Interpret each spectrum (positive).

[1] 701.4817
85.100 1
133.085 1 C6H13O3+
215.128 1
309.277 2
310.276 1
311.288 1
419.228 1 C20H35O9+
698.437 1
699.937 1
701.482 100 C36H70NaO11+ precursor
Call: Tentatively CCCCCCCCC=CCCCCCCCC(=O)OCCOCCOCCOCCOCCOCCOCCOCCOCCO or a related isomer (C36H70O11, [M+Na]+). (p = 0.51). Elutes at 448 s.
Ranked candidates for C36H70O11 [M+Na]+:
  CCCCCCCCC=CCCCCCCCC(=O)OCCOCCOCCOCCOCCOCCOCCOCCOCCO: 51%
  something else: 49%

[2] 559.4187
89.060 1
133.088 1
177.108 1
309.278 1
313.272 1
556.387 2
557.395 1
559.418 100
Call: Ion formula probably C29H60NaO8+. This scan alone may not settle the call. Elutes at 435 s.

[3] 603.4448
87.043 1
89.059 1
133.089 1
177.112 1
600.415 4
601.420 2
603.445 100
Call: Ion formula probably C31H64NaO9+. This ion alone may not settle the call. Elutes at 433 s.

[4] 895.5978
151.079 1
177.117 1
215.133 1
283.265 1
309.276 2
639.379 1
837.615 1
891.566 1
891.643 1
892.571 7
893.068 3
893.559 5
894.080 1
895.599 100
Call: Ion formula probably C44H88NaO16+. This ion alone may not settle the call. Elutes at 434 s.

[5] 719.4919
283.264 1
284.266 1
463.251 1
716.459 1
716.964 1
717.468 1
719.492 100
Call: Ion formula probably C36H72NaO12+. This scan alone may not settle the call. Elutes at 439 s.

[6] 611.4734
89.060 100 C4H9O2+
133.086 78 C6H13O3+
177.110 55
197.226 25 C14H29+
221.138 13 C10H21O5+
285.280 34
309.189 15 C14H29O7+
309.279 81 C20H37O2+
310.280 35
329.307 30
330.306 15
371.228 18 C16H35O9+
415.252 17 C18H39O10+ (C14H28 lost)
611.475 92 C32H67O10+ precursor
Call: Tentatively CCCCCCCCCCCCCCOCCOCCOCCOCCOCCOCCOCCOCCOCCO or a related isomer (C32H66O10, [M+H]+). Class: Organooxygen compounds. (p = 0.68). Elutes at 424 s.
Ranked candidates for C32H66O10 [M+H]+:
  CCCCCCCCCCCCCCOCCOCCOCCOCCOCCOCCOCCOCCOCCO: 68%
  something else: 32%

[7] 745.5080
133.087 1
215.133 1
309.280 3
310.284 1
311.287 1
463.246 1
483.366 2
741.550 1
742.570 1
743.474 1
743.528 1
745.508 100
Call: Ion formula probably C38H74NaO12+. This scan alone may not settle the call. Elutes at 447 s.

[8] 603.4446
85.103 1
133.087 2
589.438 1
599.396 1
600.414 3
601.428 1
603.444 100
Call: Ion formula probably C31H64NaO9+. This ion alone may not settle the call. Elutes at 431 s.

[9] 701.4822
133.087 1 C6H13O3+
215.127 1 C11H19O4+
309.280 3
310.286 2
311.294 1 C20H39O2+
419.224 2 C18H36NaO9+
699.458 1
701.481 100 C36H70NaO11+ precursor
Call: Ion formula probably C36H70NaO11+. (p = 0.75). Elutes at 446 s.

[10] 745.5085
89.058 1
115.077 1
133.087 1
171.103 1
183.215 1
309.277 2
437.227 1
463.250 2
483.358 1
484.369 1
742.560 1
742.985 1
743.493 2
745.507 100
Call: The ion is C38H74NaO12+. This scan alone may not settle the call. Elutes at 448 s.

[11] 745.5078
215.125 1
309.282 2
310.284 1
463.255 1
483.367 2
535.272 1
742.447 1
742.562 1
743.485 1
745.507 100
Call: Ion formula probably C38H74NaO12+. Elutes at 446 s.

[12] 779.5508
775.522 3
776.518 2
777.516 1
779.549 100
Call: Ion formula probably C39H80NaO13+. This ion alone may not settle the call. Elutes at 424 s.

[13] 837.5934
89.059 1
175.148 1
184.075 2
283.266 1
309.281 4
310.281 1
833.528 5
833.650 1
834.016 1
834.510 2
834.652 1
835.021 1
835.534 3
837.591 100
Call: Small ions: 89.059 C4H9O2+. Often a marker: 89.059 (polyethylene glycol unit); isomers are possible. No formula scored well. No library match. Elutes at 433 s.

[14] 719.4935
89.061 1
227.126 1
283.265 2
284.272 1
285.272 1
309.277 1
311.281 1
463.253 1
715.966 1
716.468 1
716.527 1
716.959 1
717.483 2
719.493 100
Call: Ion formula probably C36H72NaO12+. This scan alone may not settle the call. Elutes at 438 s.

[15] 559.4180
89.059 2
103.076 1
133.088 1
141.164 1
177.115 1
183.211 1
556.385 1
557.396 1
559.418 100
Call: Ion formula probably C29H60NaO8+. This scan alone may not settle the call. Elutes at 434 s.

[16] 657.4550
215.127 1 C11H19O4+
309.278 2 C20H37O2+
310.283 1
375.197 1 C16H32NaO8+
657.455 100 C34H66NaO10+ precursor
Call: Tentatively CCCCCCCCC=CCCCCCCCC(=O)OCCOCCOCCOCCOCCOCCOCCOCCO or a related isomer (C34H66O10, [M+Na]+). Class: Fatty Acyls. (p = 0.67). Elutes at 449 s.
Ranked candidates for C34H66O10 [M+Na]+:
  CCCCCCCCC=CCCCCCCCC(=O)OCCOCCOCCOCCOCCOCCOCCOCCO: 67%
  something else: 33%

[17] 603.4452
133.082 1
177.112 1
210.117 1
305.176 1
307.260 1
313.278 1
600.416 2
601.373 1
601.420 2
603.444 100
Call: Ion formula probably C31H64NaO9+. This ion alone may not settle the call. Elutes at 431 s.

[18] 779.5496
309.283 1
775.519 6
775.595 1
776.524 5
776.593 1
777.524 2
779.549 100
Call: Ion formula probably C39H80NaO13+. This ion alone may not settle the call. Elutes at 426 s.

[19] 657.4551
133.088 1
215.129 1
309.279 3 C20H37O2+
310.285 1
311.293 1 C20H39O2+
375.199 1
655.412 1
657.455 100 C34H66NaO10+ precursor
Call: Tentatively CCCCCCCCC=CCCCCCCCC(=O)OCCOCCOCCOCCOCCOCCOCCOCCO or a related isomer (C34H66O10, [M+Na]+). (p = 0.69). Elutes at 448 s.
Ranked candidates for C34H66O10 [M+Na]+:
  CCCCCCCCC=CCCCCCCCC(=O)OCCOCCOCCOCCOCCOCCOCCOCCO: 69%
  something else: 31%

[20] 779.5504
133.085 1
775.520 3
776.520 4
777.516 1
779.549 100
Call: Ion formula probably C39H80NaO13+. This ion alone may not settle the call. Elutes at 425 s.

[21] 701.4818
89.061 1
133.086 1 C6H13O3+
215.127 1 C11H19O4+
309.279 2 C20H37O2+
310.287 1
311.296 1
419.231 1
698.524 1
699.444 1
701.481 100 C36H70NaO11+ precursor
Call: Tentatively CCCCCCCCC=CCCCCCCCC(=O)OCCOCCOCCOCCOCCOCCOCCOCCOCCO or a related isomer (C36H70O11, [M+Na]+). (p = 0.54). Elutes at 447 s.
Ranked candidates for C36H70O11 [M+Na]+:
  CCCCCCCCC=CCCCCCCCC(=O)OCCOCCOCCOCCOCCOCCOCCOCCOCCO: 54%
  something else: 46%

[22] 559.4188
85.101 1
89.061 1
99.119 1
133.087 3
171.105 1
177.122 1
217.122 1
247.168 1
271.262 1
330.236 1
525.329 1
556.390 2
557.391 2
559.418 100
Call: Ion formula probably C29H60NaO8+. This scan alone may not settle the call. Elutes at 432 s.

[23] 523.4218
85.102 19
89.060 91
99.116 10 C7H15+
133.086 88
134.091 8
177.110 44
221.137 11
239.149 13 C10H23O6+
265.255 9
283.174 23 C12H27O7+
285.278 22 C18H37O2+
309.282 32
327.198 48
523.420 100 C28H59O8+ precursor
Call: Ion C28H59O8+, likely [M+H]+ of C28H58O8; structure open. This scan alone may not settle the call. (p = 0.74). Elutes at 426 s.
Ranked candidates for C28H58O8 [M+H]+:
  CCCCCCCCCCCCCCOCCOCCOCCOCCOCCOCCOCCO: 28%
  something else: 72%

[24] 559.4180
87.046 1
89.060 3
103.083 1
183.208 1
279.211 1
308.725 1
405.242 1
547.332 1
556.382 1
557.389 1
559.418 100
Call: Ion formula probably C29H60NaO8+. This scan alone may not settle the call. Elutes at 433 s.

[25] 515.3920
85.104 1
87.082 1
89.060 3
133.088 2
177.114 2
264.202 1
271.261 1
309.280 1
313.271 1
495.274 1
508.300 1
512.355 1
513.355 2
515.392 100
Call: Ion formula probably C27H56NaO7+. This scan alone may not settle the call. Elutes at 435 s.

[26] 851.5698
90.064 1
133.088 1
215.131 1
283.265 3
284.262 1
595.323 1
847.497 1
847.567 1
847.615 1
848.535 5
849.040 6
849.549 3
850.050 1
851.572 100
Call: Ion formula probably C42H84NaO15+. This ion alone may not settle the call. Elutes at 437 s.

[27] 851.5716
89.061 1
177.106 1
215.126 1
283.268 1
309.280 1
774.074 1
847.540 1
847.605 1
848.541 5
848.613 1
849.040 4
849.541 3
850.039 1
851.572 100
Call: Ion formula probably C42H84NaO15+. This ion alone may not settle the call. Elutes at 435 s.

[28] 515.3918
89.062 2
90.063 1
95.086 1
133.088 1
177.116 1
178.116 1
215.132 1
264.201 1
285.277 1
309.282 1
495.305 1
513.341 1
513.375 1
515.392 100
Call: Ion formula probably C27H56NaO7+. This scan alone may not settle the call. Elutes at 436 s.

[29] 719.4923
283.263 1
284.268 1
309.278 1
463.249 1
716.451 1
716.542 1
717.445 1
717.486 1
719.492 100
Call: Ion formula probably C36H72NaO12+. This scan alone may not settle the call. Elutes at 438 s.
